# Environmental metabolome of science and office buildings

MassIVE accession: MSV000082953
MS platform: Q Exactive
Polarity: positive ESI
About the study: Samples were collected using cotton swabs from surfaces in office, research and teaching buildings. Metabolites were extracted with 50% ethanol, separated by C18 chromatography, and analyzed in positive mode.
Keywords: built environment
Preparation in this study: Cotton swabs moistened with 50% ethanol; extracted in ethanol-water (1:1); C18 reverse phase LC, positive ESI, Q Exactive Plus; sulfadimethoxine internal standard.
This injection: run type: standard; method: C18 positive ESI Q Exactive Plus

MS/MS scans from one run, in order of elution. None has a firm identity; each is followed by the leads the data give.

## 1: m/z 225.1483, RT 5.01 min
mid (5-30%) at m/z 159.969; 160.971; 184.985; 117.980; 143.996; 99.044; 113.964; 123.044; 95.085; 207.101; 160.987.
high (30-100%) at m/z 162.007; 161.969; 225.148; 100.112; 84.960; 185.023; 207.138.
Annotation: Ion formula probably C13H21O3+. Much of the strong signal is not assigned to this ion.

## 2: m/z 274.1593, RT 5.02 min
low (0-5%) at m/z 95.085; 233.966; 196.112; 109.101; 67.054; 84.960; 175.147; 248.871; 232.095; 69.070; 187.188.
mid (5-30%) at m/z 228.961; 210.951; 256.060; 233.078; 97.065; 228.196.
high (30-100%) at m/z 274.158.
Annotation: Precursor loses C6H6 to 196.112. By mass alone: 109.101 C8H13+, 97.065 C6H9O+, 95.085 C7H11+, 69.070 C5H9+, 67.054 C5H7+.

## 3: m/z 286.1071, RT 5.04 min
mid (5-30%) at m/z 113.060 [C6H9O2+]; 269.100.
high (30-100%) at m/z 268.097 [C16H14NO3+]; 286.107 [C16H16NO4+ (precursor)].
Annotation: Tentatively Coumarin 343, O=C(O)c1cc2cc3c4c(c2oc1=O)CCCN4CCC3 (C16H15NO4, [M+H]+).
Candidates for C16H15NO4 [M+H]+, with the chance of each: Coumarin 343, O=C(O)c1cc2cc3c4c(c2oc1=O)CCCN4CCC3, p=0.53 | something else, p=0.47

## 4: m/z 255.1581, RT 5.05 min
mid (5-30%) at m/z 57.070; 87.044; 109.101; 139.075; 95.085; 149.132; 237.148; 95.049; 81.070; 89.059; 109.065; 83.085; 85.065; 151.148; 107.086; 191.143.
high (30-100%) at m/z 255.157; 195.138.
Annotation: Precursor loses H2O to 237.148, C2H4O2 to 195.138, CH2O2 + H2O to 191.143, C6H10O4 to 109.101. By mass alone: 151.148 C11H19+, 149.132 C11H17+, 109.101 C8H13+, 109.065 C7H9O+, 107.086 C8H11+, 95.085 C7H11+, 95.049 C6H7O+, 89.059 C4H9O2+, 87.044 C4H7O2+, 85.065 C5H9O+, 83.085 C6H11+, 81.070 C6H9+, 57.070 C4H9+.

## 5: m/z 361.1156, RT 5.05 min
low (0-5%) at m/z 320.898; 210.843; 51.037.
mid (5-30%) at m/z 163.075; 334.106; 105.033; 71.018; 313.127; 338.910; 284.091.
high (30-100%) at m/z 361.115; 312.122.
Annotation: Formula candidates: C14H22N2O7P+ 0.15; C15H22ClN2O6+ 0.14.

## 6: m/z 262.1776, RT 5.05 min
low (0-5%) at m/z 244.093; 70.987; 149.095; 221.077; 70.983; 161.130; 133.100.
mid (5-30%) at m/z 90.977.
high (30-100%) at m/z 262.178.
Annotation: Likely inorganic or metal-containing ion. A better scan would help confirm this.

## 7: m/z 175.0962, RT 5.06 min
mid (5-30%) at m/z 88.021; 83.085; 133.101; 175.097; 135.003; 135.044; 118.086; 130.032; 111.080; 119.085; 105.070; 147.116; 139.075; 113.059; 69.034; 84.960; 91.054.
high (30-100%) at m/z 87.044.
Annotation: Ion C8H15O4+, likely [M+H]+ of C8H14O4; structure open.

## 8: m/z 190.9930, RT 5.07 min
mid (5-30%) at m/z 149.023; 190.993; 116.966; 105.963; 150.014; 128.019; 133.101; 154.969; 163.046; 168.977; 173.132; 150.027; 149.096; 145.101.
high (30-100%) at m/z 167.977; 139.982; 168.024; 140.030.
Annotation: Likely inorganic or metal-containing ion.

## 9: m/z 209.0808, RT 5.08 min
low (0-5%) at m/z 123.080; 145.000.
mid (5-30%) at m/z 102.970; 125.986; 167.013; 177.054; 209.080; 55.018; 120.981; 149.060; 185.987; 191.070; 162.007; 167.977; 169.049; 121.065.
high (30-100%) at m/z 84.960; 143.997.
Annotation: The ion is C11H13O4+. A better scan would help confirm this. Much of the strong signal is not assigned to this ion.

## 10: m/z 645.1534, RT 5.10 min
low (0-5%) at m/z 258.110; 200.081; 229.072; 72.045; 186.066.
mid (5-30%) at m/z 323.081; 257.103; 244.095; 260.122; 243.087; 156.011 [C6H6NO2S+]; 306.073; 271.119; 242.092.
high (30-100%) at m/z 259.119; 305.070; 168.077 [C7H10N3O2+].
Annotation: Ion formula probably C26H29N8O8S2+.

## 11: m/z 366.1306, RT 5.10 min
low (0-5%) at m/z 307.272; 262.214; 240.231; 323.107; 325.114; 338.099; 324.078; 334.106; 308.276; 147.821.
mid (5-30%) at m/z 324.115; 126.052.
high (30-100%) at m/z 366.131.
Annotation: Ion formula probably C19H21NNaO5+. A better scan would help confirm this.

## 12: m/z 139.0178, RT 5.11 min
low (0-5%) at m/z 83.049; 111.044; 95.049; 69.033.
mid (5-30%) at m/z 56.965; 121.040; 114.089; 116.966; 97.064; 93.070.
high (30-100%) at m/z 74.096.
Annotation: Unknown.

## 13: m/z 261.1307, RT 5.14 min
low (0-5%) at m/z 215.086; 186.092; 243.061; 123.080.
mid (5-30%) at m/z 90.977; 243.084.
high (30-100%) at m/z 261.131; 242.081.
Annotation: Ion formula probably C10H22NaO6+. Another ion of the same compound would help confirm this.

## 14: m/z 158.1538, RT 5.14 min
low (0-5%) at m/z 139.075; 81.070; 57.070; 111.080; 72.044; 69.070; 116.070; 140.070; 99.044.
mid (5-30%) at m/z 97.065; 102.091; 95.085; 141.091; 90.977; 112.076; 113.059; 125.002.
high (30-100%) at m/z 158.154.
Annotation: Ion C9H20NO+, likely [M+H]+ of C9H19NO; structure open.

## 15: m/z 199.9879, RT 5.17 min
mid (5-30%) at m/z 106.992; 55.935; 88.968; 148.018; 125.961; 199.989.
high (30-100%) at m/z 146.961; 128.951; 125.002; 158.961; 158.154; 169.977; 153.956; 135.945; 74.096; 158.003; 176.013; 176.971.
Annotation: Probably not a sample metabolite as such: iron adduct ion, FeC5H8N2O3+.

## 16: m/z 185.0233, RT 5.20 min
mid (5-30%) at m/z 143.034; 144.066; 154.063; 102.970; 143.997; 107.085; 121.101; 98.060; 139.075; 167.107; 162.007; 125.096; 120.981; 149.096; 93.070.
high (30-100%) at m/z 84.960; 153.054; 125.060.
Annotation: Probably not a sample metabolite as such: calcium adduct ion, CaC5H9N2O3+. A better scan would help confirm this.

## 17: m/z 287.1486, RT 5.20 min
low (0-5%) at m/z 114.063.
mid (5-30%) at m/z 268.096; 69.034 [C4H5O+].
high (30-100%) at m/z 113.060 [C6H9O2+]; 260.092; 242.081.
Annotation: Tentatively C=C(C)C(=O)OCCOCCOCCOC(=O)C(=C)C (C14H22O6, [M+H]+). A better scan would help confirm this.
Candidates for C14H22O6 [M+H]+, with the chance of each: C=C(C)C(=O)OCCOCCOCCOC(=O)C(=C)C, p=0.63 | something else, p=0.37

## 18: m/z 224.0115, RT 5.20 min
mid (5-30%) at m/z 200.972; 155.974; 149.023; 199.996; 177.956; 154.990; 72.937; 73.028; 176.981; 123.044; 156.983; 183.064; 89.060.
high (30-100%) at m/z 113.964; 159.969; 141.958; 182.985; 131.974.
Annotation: Likely inorganic or metal-containing ion.

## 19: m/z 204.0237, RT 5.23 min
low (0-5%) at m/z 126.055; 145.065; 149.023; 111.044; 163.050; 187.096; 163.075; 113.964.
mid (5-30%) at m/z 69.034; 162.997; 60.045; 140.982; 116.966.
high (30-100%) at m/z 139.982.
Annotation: Not annotated.

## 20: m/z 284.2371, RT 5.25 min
low (0-5%) at m/z 95.085 [C7H11+]; 129.070 [C10H9+]; 89.060; 58.065 [C3H8N+]; 185.132 [C14H17+]; 69.070 [C5H9+]; 183.117 [C14H15+]; 67.054 [C5H7+]; 133.086; 131.085 [C10H11+].
mid (5-30%) at m/z 117.070 [C9H9+]; 143.085 [C11H11+]; 157.101 [C12H13+]; 109.101 [C8H13+]; 197.133 [C15H17+]; 171.116 [C13H15+]; 266.117.
high (30-100%) at m/z 284.237 [C20H30N+ (precursor)].
Annotation: Ion C20H30N+, likely [M+H]+ of C20H29N; structure open.
Candidates for C20H29N [M+H]+, with the chance of each: CN(C)CCC=C1c2ccccc2CCC2CCCCC12, p=0.28 | something else, p=0.72

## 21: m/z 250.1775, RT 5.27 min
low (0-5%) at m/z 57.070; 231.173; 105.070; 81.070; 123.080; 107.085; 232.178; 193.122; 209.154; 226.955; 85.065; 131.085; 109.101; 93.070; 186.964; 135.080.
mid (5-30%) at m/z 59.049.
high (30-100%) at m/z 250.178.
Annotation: By mass alone: 109.101 C8H13+, 85.065 C5H9O+, 81.070 C6H9+, 59.049 C3H7O+, 57.070 C4H9+.

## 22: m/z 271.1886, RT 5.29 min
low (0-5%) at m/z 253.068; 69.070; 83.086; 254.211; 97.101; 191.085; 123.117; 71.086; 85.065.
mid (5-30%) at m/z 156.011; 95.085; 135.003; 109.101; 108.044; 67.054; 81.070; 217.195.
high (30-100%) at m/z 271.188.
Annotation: By mass alone: 123.117 C9H15+, 109.101 C8H13+, 97.101 C7H13+, 95.085 C7H11+, 83.086 C6H11+, 81.070 C6H9+, 71.086 C5H11+, 69.070 C5H9+, 67.054 C5H7+.

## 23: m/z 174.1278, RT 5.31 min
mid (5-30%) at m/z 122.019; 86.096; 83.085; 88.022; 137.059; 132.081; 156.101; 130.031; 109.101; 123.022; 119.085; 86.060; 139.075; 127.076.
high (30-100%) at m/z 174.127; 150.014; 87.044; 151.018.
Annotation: Ion formula probably C12H16N+. The call may need more than this one scan.

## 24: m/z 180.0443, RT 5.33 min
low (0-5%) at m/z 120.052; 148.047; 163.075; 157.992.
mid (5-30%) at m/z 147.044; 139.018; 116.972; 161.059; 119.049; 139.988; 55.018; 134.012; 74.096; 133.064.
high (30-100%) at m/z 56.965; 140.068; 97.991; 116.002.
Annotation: By mass alone: 55.018 C3H3O+.

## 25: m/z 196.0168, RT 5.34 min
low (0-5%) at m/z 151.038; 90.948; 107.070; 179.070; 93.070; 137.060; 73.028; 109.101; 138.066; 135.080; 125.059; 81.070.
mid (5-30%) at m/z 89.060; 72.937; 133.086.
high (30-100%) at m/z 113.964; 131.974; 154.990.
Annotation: Probably not a sample metabolite as such: iron adduct ion, FeC6H10N3O+.
